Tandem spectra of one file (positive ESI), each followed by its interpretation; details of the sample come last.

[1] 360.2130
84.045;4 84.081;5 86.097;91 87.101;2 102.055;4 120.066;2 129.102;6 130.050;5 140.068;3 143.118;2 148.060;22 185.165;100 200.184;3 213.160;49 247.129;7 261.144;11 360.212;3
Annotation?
Tentatively Ile-Val-Glu, CCC(C)C(N)C(=O)NC(C(=O)NC(CCC(=O)O)C(=O)O)C(C)C or a related isomer (C16H29N3O6, [M+H]+). tR 2.3 min.
Peak assignments: 84.045: C4H6NO+ | 84.081: C5H10N+ | 86.097: C5H12N+ | 102.055: C4H8NO2+ | 129.102: C6H13N2O+ | 130.050: C5H8NO3+ | 148.060: C5H10NO4+ | 185.165: C10H21N2O+ | 213.160: C11H21N2O2+ | 247.129: C10H19N2O5+ | 261.144: C11H21N2O5+ (loss of C5H9NO) | 360.212: C16H30N3O6+ precursor
Candidates for C16H29N3O6 [M+H]+, with the chance of each: 0.18 Leu-Val-Glu, CC(C)CC(N)C(=O)NC(C(=O)NC(CCC(=O)O)C(=O)O)C(C)C | 0.09 Ile-Val-Glu, CCC(C)C(N)C(=O)NC(C(=O)NC(CCC(=O)O)C(=O)O)C(C)C | 0.04 Val-Leu-Glu, CC(C)CC(NC(=O)C(N)C(C)C)C(=O)NC(CCC(=O)O)C(=O)O | 0.69 something else

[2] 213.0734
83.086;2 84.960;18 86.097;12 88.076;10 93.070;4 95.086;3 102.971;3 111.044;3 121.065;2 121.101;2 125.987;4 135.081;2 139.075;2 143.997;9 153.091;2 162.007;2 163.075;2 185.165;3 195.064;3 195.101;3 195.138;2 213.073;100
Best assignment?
No formula scored well. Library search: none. tR 2.3 min.

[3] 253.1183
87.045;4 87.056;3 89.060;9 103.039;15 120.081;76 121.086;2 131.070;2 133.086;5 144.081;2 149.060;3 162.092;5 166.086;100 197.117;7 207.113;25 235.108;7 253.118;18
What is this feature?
Likely Ser-phe, NC(CO)C(=O)NC(Cc1ccccc1)C(=O)O or a close isomer (C12H16N2O4, [M+H]+). tR 2.3 min.
Peak assignments: 87.045: C4H7O2+ | 89.060: C4H9O2+ | 103.039: C4H7O3+ | 120.081: C8H10N+ | 133.086: C6H13O3+ | 162.092: C10H12NO+ (loss of C2H5NO3) | 166.086: C9H12NO2+ (loss of C3H5NO2) | 197.117: C11H17O3+ (loss of CN2O) | 207.113: C11H15N2O2+ (loss of CH2O2) | 235.108: C12H15N2O3+ (loss of H2O) | 253.118: C12H17N2O4+ precursor
Candidates for C12H16N2O4 [M+H]+, with the chance of each: 0.90 Ser-phe, NC(CO)C(=O)NC(Cc1ccccc1)C(=O)O | 0.10 something else

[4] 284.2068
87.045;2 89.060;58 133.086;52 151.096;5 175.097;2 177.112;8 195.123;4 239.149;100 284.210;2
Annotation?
Tentatively 3,6,9,12,15-Pentaoxaheptadecan-1-ol, CCOCCOCCOCCOCCOCCO (C12H26O6, [M+NH4]+). tR 2.3 min.
Peak assignments: 89.060: C4H9O2+ | 133.086: C6H13O3+ | 151.096: C6H15O4+ | 195.123: C8H19O5+ (loss of C4H11NO) | 239.149: C10H23O6+ (loss of C2H7N) | 284.210: C12H30NO6+ precursor
Candidates for C12H26O6 [M+NH4]+, with the chance of each: 0.55 3,6,9,12,15-Pentaoxaheptadecan-1-ol, CCOCCOCCOCCOCCOCCO | 0.45 something else

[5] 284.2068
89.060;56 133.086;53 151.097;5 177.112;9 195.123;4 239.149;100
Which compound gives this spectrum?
Tentatively 3,6,9,12,15-Pentaoxaheptadecan-1-ol, CCOCCOCCOCCOCCOCCO (C12H26O6, [M+NH4]+). tR 2.4 min.
Peak assignments: 89.060: C4H9O2+ | 133.086: C6H13O3+ | 151.097: C6H15O4+ | 239.149: C10H23O6+ (loss of C2H7N)
Candidates for C12H26O6 [M+NH4]+, with the chance of each: 0.55 3,6,9,12,15-Pentaoxaheptadecan-1-ol, CCOCCOCCOCCOCCOCCO | 0.45 something else

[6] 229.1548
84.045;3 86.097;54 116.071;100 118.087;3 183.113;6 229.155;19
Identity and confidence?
Tentatively H-Ile-Pro-OH, CCC(C)C(N)C(=O)N1CCCC1C(=O)O or a related isomer (C11H20N2O3, [M+H]+). tR 2.4 min.
Peak assignments: 86.097: C5H12N+ | 116.071: C5H10NO2+ | 183.113: C9H15N2O2+ (loss of C2H6O) | 229.155: C11H21N2O3+ precursor
Candidates for C11H20N2O3 [M+H]+, with the chance of each: 0.18 H-Ile-Pro-OH, CCC(C)C(N)C(=O)N1CCCC1C(=O)O | 0.14 Leucylproline, CC(C)CC(N)C(=O)N1CCCC1C(=O)O | 0.68 something else

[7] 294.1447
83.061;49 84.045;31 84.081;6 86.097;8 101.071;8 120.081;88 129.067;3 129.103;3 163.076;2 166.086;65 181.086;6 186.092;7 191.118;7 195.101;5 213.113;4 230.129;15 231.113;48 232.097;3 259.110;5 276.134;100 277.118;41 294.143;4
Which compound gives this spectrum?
Tentatively Gln-Phe, NC(=O)CCC(N)C(=O)NC(Cc1ccccc1)C(=O)O or a related isomer (C14H19N3O4, [M+H]+). tR 2.4 min.
Peak assignments: 83.061: C4H7N2+ | 84.045: C4H6NO+ | 84.081: C5H10N+ | 86.097: C5H12N+ | 101.071: C4H9N2O+ | 120.081: C8H10N+ | 166.086: C9H12NO2+ | 181.086: C10H13O3+ | 186.092: C12H12NO+ | 191.118: C11H15N2O+ | 230.129: C13H16N3O+ (loss of CH2O2 + H2O) | 231.113: C13H15N2O2+ (loss of CH5NO2) | 276.134: C14H18N3O3+ (loss of H2O) | 277.118: C14H17N2O4+ (loss of NH3) | 294.143: C14H20N3O4+ precursor
Candidates for C14H19N3O4 [M+H]+, with the chance of each: 0.68 Gln-Phe, NC(=O)CCC(N)C(=O)NC(Cc1ccccc1)C(=O)O | 0.32 something else

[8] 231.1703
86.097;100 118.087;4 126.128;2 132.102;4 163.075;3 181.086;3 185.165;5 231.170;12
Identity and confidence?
Tentatively H-Ile-Val-OH, CCC(C)C(N)C(=O)NC(C(=O)O)C(C)C or a related isomer (C11H22N2O3, [M+H]+). tR 2.5 min.
Peak assignments: 86.097: C5H12N+ | 118.087: C5H12NO2+ | 132.102: C6H14NO2+ (loss of C5H9NO) | 185.165: C10H21N2O+ (loss of CH2O2) | 231.170: C11H23N2O3+ precursor
Candidates for C11H22N2O3 [M+H]+, with the chance of each: 0.51 H-Ile-Val-OH, CCC(C)C(N)C(=O)NC(C(=O)O)C(C)C | 0.06 Leucylvaline, CC(C)CC(N)C(=O)NC(C(=O)O)C(C)C | 0.43 something else

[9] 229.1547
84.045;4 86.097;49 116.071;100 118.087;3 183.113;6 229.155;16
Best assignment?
Tentatively H-Ile-Pro-OH, CCC(C)C(N)C(=O)N1CCCC1C(=O)O or a related isomer (C11H20N2O3, [M+H]+). tR 2.5 min.
Peak assignments: 86.097: C5H12N+ | 116.071: C5H10NO2+ | 183.113: C9H15N2O2+ (loss of C2H6O) | 229.155: C11H21N2O3+ precursor
Candidates for C11H20N2O3 [M+H]+, with the chance of each: 0.18 H-Ile-Pro-OH, CCC(C)C(N)C(=O)N1CCCC1C(=O)O | 0.14 Leucylproline, CC(C)CC(N)C(=O)N1CCCC1C(=O)O | 0.68 something else

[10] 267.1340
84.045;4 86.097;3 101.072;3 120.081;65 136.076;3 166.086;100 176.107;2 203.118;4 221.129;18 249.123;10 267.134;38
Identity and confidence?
Likely H-Thr-Phe-OH, CC(O)C(N)C(=O)NC(Cc1ccccc1)C(=O)O or a close isomer (C13H18N2O4, [M+H]+). tR 2.5 min.
Peak assignments: 84.045: C4H6NO+ | 120.081: C8H10N+ | 166.086: C9H12NO2+ | 203.118: C12H15N2O+ (loss of CH2O2 + H2O) | 221.129: C12H17N2O2+ (loss of CH2O2) | 249.123: C13H17N2O3+ (loss of H2O) | 267.134: C13H19N2O4+ precursor
Candidates for C13H18N2O4 [M+H]+, with the chance of each: 0.86 H-Thr-Phe-OH, CC(O)C(N)C(=O)NC(Cc1ccccc1)C(=O)O | 0.14 something else

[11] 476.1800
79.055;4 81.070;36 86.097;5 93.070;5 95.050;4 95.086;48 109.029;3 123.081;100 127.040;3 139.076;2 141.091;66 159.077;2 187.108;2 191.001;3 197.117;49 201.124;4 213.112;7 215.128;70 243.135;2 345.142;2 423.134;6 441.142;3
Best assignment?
By mass alone: 141.091 C8H13O2+, 123.081 C8H11O+, 95.086 C7H11+, 86.097 C5H12N+, 81.070 C6H9+. No formula scored well. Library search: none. tR 2.6 min.

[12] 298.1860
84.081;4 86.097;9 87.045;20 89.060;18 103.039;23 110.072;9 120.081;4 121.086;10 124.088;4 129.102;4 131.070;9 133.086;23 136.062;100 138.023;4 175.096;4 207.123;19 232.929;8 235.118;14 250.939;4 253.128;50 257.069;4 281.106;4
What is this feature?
C12H28NO7+; most likely C12H24O7 as [M+NH4]+. No structure assigned. A better scan would help confirm this. tR 2.6 min.
Peak assignments: 87.045: C4H7O2+ | 89.060: C4H9O2+ | 103.039: C4H7O3+ | 121.086: C5H13O3+ | 131.070: C6H11O3+ | 133.086: C6H13O3+ | 207.123: C9H19O5+ (loss of C3H9NO2) | 235.118: C10H19O6+ (loss of C2H9NO) | 253.128: C10H21O7+ (loss of C2H7N)
Candidates for C12H24O7 [M+NH4]+, with the chance of each: 0.43 CCOC(=O)COCCOCCOCCOCCO | 0.57 something else

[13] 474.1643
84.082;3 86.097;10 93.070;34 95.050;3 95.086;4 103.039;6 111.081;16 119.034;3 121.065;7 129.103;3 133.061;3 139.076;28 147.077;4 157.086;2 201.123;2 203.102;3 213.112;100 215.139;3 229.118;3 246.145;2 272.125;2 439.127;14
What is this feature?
Losses from the precursor: H2O + NH3 to 439.127. By mass alone: 139.076 C8H11O2+, 121.065 C8H9O+, 111.081 C7H11O+, 103.039 C4H7O3+, 93.070 C7H9+, 86.097 C5H12N+. No formula scored well. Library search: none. tR 2.6 min.

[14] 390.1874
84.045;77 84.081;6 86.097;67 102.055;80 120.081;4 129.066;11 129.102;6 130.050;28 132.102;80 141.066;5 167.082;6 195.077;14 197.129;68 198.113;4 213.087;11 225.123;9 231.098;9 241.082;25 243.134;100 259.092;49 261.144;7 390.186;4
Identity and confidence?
Tentatively Glu-Glu-Ile, CCC(C)C(NC(=O)C(CCC(=O)O)NC(=O)C(N)CCC(=O)O)C(=O)O or a related isomer (C16H27N3O8, [M+H]+). tR 2.7 min.
Peak assignments: 84.045: C4H6NO+ | 84.081: C5H10N+ | 86.097: C5H12N+ | 102.055: C4H8NO2+ | 120.081: C8H10N+ | 129.066: C5H9N2O2+ | 129.102: C6H13N2O+ | 130.050: C5H8NO3+ | 132.102: C6H14NO2+ | 141.066: C6H9N2O2+ | 167.082: C8H11N2O2+ | 195.077: C9H11N2O3+ | 197.129: C10H17N2O2+ | 198.113: C10H16NO3+ | 213.087: C9H13N2O4+ | 225.123: C11H17N2O3+ | 231.098: C9H15N2O5+ | 241.082: C10H13N2O5+ | 243.134: C11H19N2O4+ | 259.092: C10H15N2O6+ | 261.144: C11H21N2O5+ | 390.186: C16H28N3O8+ precursor
Candidates for C16H27N3O8 [M+H]+, with the chance of each: 0.30 Glu-Glu-Leu, CC(C)CC(NC(=O)C(CCC(=O)O)NC(=O)C(N)CCC(=O)O)C(=O)O | 0.08 Glu-Glu-Ile, CCC(C)C(NC(=O)C(CCC(=O)O)NC(=O)C(N)CCC(=O)O)C(=O)O | 0.62 something else

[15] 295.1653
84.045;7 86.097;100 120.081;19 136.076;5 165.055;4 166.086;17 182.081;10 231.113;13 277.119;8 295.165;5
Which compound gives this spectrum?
Tentatively H-Leu-Tyr-OH, CC(C)CC(N)C(=O)NC(Cc1ccc(O)cc1)C(=O)O or a related isomer (C15H22N2O4, [M+H]+). tR 2.7 min.
Peak assignments: 84.045: C4H6NO+ | 86.097: C5H12N+ | 120.081: C8H10N+ | 136.076: C8H10NO+ | 165.055: C9H9O3+ | 166.086: C9H12NO2+ | 182.081: C9H12NO3+ | 231.113: C13H15N2O2+ (loss of C2H8O2) | 295.165: C15H23N2O4+ precursor
Candidates for C15H22N2O4 [M+H]+, with the chance of each: 0.56 H-Leu-Tyr-OH, CC(C)CC(N)C(=O)NC(Cc1ccc(O)cc1)C(=O)O | 0.11 Ile-Tyr, CCC(C)C(N)C(=O)NC(Cc1ccc(O)cc1)C(=O)O | 0.33 something else

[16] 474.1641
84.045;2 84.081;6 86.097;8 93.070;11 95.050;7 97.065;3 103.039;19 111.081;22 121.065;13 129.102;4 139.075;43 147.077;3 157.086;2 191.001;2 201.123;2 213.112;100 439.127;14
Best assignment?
Losses from the precursor: H2O + NH3 to 439.127. By mass alone: 121.065 C8H9O+, 111.081 C7H11O+, 103.039 C4H7O3+, 95.050 C6H7O+, 93.070 C7H9+, 86.097 C5H12N+, 84.081 C5H10N+. No formula scored well. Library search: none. tR 2.8 min.

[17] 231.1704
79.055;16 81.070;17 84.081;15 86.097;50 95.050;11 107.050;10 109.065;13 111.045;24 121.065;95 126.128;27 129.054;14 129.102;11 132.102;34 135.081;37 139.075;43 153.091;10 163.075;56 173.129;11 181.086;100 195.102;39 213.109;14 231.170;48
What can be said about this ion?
C11H23N2O3+; most likely C11H22N2O3 as [M+H]+. No structure assigned. A better scan would help confirm this. tR 2.8 min.
Peak assignments: 79.055: C6H7+ | 81.070: C6H9+ | 84.081: C5H10N+ | 86.097: C5H12N+ | 95.050: C6H7O+ | 107.050: C7H7O+ | 109.065: C7H9O+ | 111.045: C6H7O2+ | 121.065: C8H9O+ | 126.128: C8H16N+ | 129.054: C6H9O3+ | 129.102: C6H13N2O+ | 132.102: C6H14NO2+ (loss of C5H9NO) | 135.081: C9H11O+ (loss of C2H12N2O2) | 139.075: C8H11O2+ (loss of C3H12N2O) | 153.091: C9H13O2+ (loss of C2H10N2O) | 173.129: C8H17N2O2+ (loss of C3H6O) | 231.170: C11H23N2O3+ precursor
Candidates for C11H22N2O3 [M+H]+, with the chance of each: 0.08 2-(5-aminopentanoylamino)-4-methylpentanoic acid, CC(C)CC(NC(=O)CCCCN)C(=O)O | 0.03 2-(3-isobutylureido)-3-methylpentanoic acid, CCC(C)C(NC(=O)NCC(C)C)C(=O)O | 0.03 Valylleucine, CC(C)CC(NC(=O)C(N)C(C)C)C(=O)O | 0.86 something else

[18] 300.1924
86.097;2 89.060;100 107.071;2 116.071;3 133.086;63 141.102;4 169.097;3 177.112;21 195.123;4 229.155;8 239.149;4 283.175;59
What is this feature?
C14H26N3O4+; most likely C14H25N3O4 as [M+H]+. No structure assigned. tR 2.9 min.
Peak assignments: 229.155: C11H21N2O3+ (loss of C3H5NO)

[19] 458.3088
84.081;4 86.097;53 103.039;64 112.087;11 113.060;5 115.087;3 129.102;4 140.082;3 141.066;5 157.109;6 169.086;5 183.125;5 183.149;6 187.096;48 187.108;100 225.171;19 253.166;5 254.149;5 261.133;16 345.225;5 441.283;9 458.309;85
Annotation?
By mass alone: 157.109 C6H13N4O+, 112.087 C5H10N3+, 103.039 C4H7O3+, 86.097 C5H12N+. Possible markers: 86.097 (leucine or isoleucine immonium). No formula scored well. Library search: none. tR 2.9 min.

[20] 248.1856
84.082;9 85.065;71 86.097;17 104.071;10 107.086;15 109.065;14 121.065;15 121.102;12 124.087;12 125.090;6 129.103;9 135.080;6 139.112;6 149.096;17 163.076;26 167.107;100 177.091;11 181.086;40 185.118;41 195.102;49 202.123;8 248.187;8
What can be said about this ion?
Ion formula probably C12H26NO4+. tR 2.9 min.
Peak assignments: 84.082: C5H10N+ | 85.065: C5H9O+ | 86.097: C5H12N+ | 104.071: C4H10NO2+ | 107.086: C8H11+ | 109.065: C7H9O+ | 121.065: C8H9O+ | 121.102: C9H13+ | 135.080: C9H11O+ | 139.112: C9H15O+ | 149.096: C10H13O+ (loss of C2H13NO3) | 167.107: C10H15O2+ (loss of C2H11NO2) | 185.118: C10H17O3+ (loss of C2H9NO) | 248.187: C12H26NO4+ precursor
Candidates for C12H22O4 [M+NH4]+, with the chance of each: 0.18 10-ethoxy-10-oxodecanoic acid, CCOC(=O)CCCCCCCCC(=O)O | 0.82 something else

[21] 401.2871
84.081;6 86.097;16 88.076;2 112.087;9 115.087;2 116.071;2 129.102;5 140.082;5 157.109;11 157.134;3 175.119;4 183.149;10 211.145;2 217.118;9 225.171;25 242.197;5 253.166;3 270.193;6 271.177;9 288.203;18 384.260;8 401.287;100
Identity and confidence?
Likely isoleucylleucylarginine, CCC(C)C(N)C(=O)NC(CC(C)C)C(=O)NC(CCCN=C(N)N)C(=O)O or a close isomer (C18H36N6O4, [M+H]+). tR 2.9 min.
Peak assignments: 84.081: C5H10N+ | 86.097: C5H12N+ | 88.076: C4H10NO+ | 112.087: C5H10N3+ | 115.087: C5H11N2O+ | 116.071: C5H10NO2+ | 129.102: C6H13N2O+ | 140.082: C6H10N3O+ | 157.109: C6H13N4O+ | 157.134: C8H17N2O+ | 175.119: C6H15N4O2+ | 183.149: C10H19N2O+ | 211.145: C11H19N2O2+ | 217.118: C9H17N2O4+ | 225.171: C11H21N4O+ | 242.197: C11H24N5O+ | 253.166: C12H21N4O2+ | 270.193: C12H24N5O2+ | 271.177: C12H23N4O3+ | 288.203: C12H26N5O3+ | 384.260: C18H34N5O4+ (loss of NH3) | 401.287: C18H37N6O4+ precursor

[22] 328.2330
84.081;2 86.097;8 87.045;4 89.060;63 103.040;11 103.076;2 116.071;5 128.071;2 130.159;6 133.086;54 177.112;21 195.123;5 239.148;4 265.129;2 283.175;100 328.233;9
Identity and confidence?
Tentatively CCOCCOCCOCCOCCOCCOCCO (C14H30O7, [M+NH4]+). tR 3.0 min.
Peak assignments: 89.060: C4H9O2+ | 103.040: C4H7O3+ | 133.086: C6H13O3+ | 177.112: C8H17O4+ | 195.123: C8H19O5+ | 283.175: C12H27O7+ (loss of C2H7N) | 328.233: C14H34NO7+ precursor
Candidates for C14H30O7 [M+NH4]+, with the chance of each: 0.61 CCOCCOCCOCCOCCOCCOCCO | 0.39 something else

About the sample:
Organism or sample type: Pseudo-nitzschia australis
MS platform: Q Exactive
Preparation in this study: Cells extracted with 20% MeOH; supernatants enriched and desalted by PPL solid phase extraction. Q Exactive, top5 DDA MS/MS, positive mode.
Study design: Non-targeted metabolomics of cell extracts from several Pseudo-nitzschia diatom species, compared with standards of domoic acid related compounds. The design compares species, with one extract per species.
Sample metadata: extract: 20% methanol; method: Q Exactive, positive mode, top5 DDA; material: cell extract
Data set: Pseudonitzschia Cell Extracts 191228
Keywords: Pseudo-Nitzschia, Metabolomics, GNPS
